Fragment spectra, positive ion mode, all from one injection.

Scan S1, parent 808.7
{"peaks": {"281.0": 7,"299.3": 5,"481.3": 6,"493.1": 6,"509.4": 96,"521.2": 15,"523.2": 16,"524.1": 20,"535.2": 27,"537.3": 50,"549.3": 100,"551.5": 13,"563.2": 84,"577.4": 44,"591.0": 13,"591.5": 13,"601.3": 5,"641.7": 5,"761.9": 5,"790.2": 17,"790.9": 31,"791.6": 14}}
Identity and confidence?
Tentative composition C50H98NO6+. This scan alone may not settle the call. tR 65.2 min.

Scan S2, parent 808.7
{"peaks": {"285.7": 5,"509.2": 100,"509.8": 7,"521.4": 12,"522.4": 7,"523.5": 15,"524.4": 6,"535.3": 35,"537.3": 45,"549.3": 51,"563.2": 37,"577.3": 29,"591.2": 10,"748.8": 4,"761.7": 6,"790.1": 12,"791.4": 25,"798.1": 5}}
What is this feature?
Tentative composition C50H98NO6+. This scan alone may not settle the call. tR 65.3 min.

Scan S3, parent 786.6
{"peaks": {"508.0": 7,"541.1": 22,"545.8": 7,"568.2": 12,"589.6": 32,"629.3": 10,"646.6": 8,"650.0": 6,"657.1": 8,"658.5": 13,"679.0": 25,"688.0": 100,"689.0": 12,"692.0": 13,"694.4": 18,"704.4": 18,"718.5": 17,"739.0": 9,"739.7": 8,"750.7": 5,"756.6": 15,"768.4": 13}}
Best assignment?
Tentative composition C44H85NO8P+. tR 66.9 min.

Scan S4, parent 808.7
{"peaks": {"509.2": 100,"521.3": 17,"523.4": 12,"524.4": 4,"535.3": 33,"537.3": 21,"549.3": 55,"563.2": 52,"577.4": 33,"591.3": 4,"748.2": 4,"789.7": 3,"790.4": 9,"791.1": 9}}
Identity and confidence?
Tentative composition C50H98NO6+. This scan alone may not settle the call. tR 65.3 min.

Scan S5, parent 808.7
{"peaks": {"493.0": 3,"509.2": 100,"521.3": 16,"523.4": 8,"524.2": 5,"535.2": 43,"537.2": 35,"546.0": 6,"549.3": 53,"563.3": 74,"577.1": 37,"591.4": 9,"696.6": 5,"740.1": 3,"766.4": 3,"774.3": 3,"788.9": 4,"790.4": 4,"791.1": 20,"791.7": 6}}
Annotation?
Tentative composition C50H98NO6+. This scan alone may not settle the call. tR 65.4 min.

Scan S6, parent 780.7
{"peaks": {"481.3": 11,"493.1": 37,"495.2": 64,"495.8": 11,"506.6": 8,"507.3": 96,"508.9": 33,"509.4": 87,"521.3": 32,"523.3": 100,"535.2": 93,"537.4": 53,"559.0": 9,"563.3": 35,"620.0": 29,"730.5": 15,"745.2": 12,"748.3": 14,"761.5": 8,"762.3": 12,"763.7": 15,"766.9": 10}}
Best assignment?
Tentative composition C48H94NO6+. This scan alone may not settle the call. tR 61.7 min.

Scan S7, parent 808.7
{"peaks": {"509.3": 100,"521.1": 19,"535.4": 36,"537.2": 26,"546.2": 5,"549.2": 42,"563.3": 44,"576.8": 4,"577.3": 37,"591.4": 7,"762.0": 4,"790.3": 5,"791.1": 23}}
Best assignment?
Tentative composition C50H98NO6+. This scan alone may not settle the call. tR 65.5 min.

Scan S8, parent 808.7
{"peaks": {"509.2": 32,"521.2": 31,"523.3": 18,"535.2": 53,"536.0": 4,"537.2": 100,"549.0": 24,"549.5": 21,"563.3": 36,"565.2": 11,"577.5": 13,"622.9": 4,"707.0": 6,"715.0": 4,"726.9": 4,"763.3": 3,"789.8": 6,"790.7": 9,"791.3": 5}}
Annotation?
Tentative composition C50H98NO6+. tR 66.3 min.

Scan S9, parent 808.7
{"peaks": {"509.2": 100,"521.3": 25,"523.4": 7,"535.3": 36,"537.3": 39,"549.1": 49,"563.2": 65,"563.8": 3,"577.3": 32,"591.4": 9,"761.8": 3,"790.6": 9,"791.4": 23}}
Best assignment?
Tentative composition C50H98NO6+. This scan alone may not settle the call. tR 65.4 min.

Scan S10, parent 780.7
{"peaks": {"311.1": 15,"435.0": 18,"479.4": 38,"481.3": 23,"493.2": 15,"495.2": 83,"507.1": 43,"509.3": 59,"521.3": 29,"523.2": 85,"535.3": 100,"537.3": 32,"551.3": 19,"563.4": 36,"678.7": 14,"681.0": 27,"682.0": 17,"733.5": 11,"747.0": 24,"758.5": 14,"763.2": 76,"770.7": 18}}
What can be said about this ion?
Tentative composition C48H94NO6+. This scan alone may not settle the call. tR 61.9 min.

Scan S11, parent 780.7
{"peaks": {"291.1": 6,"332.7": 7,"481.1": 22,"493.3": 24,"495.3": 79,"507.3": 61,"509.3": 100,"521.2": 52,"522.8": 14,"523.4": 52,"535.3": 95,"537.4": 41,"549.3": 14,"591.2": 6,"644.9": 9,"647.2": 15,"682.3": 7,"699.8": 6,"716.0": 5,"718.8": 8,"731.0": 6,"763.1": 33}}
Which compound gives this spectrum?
Tentative composition C48H94NO6+. This scan alone may not settle the call. tR 61.7 min.

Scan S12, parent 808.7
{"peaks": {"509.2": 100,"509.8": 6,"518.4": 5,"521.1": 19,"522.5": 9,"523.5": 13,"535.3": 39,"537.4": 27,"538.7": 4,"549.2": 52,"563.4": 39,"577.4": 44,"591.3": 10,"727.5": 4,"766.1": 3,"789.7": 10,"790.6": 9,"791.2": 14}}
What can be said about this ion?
Tentative composition C50H98NO6+. This scan alone may not settle the call. tR 65.3 min.

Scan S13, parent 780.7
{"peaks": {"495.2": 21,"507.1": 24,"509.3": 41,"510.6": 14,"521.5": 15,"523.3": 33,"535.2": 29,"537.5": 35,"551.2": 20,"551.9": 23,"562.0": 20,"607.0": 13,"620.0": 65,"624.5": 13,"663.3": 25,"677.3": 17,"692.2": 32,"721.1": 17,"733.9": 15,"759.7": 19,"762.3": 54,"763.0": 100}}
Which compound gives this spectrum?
Tentative composition C48H94NO6+. tR 62.3 min.

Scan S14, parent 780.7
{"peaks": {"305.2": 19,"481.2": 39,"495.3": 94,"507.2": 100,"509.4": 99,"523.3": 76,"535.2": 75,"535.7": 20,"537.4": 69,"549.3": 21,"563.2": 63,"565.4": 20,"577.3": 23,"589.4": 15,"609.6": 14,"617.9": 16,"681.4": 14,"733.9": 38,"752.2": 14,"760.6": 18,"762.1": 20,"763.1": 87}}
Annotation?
Tentative composition C48H94NO6+. This scan alone may not settle the call. tR 61.8 min.

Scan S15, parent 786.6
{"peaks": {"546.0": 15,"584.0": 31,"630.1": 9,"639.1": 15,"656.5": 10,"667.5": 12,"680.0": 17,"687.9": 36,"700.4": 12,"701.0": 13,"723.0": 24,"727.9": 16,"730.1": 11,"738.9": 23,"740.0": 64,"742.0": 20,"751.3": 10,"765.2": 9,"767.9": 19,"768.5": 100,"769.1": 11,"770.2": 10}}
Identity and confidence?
Tentative composition C44H85NO8P+. tR 67.4 min.

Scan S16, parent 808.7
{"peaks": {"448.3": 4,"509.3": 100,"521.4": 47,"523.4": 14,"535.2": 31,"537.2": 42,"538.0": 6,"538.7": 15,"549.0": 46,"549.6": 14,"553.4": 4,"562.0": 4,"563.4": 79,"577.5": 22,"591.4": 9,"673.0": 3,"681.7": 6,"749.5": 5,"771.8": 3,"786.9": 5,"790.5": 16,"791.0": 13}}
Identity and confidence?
Tentative composition C50H98NO6+. This scan alone may not settle the call. tR 65.1 min.

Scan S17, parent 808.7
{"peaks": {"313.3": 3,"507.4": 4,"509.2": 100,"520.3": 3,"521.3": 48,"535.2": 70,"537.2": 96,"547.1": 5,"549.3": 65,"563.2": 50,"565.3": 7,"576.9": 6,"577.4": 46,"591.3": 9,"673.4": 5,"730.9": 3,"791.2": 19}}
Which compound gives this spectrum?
Tentative composition C50H98NO6+. tR 66.0 min.

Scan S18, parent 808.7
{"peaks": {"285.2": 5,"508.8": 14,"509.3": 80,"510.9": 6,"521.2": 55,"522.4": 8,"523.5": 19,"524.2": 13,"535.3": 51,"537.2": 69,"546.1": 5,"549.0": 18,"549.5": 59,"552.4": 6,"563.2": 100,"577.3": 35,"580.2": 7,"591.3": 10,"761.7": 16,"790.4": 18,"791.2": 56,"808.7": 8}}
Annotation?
Tentative composition C50H98NO6+. This scan alone may not settle the call. tR 65.1 min.

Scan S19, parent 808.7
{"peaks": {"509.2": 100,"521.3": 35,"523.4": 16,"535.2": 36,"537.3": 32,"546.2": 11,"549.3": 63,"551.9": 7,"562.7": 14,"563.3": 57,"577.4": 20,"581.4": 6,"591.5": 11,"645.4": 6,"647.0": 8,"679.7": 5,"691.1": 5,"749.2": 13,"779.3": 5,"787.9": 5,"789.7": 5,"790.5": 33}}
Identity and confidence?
Tentative composition C50H98NO6+. This scan alone may not settle the call. tR 65.1 min.

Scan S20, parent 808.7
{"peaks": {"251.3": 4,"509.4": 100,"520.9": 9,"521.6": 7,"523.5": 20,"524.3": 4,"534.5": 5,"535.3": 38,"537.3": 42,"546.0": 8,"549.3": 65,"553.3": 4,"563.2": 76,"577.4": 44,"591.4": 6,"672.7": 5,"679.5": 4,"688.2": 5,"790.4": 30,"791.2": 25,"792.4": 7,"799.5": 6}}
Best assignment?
Tentative composition C50H98NO6+. This scan alone may not settle the call. tR 65.2 min.

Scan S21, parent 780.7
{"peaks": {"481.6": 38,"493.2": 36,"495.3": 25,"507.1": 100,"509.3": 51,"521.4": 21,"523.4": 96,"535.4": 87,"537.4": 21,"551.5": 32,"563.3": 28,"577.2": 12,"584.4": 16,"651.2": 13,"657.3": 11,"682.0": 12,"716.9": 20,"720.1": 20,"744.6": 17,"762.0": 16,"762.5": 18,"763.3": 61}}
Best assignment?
Tentative composition C48H94NO6+. tR 61.8 min.

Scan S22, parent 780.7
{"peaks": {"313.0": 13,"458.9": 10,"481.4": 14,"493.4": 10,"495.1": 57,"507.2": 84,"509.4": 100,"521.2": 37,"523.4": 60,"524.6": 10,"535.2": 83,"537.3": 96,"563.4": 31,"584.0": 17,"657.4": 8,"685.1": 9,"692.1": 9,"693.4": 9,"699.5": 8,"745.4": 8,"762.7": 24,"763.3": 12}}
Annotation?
Tentative composition C48H94NO6+. tR 61.8 min.

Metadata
Organism or sample type: Homo sapiens
Preparation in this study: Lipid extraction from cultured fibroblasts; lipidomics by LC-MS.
Treatment: human cytomegalovirus infection
Material: fibroblast cells
Study: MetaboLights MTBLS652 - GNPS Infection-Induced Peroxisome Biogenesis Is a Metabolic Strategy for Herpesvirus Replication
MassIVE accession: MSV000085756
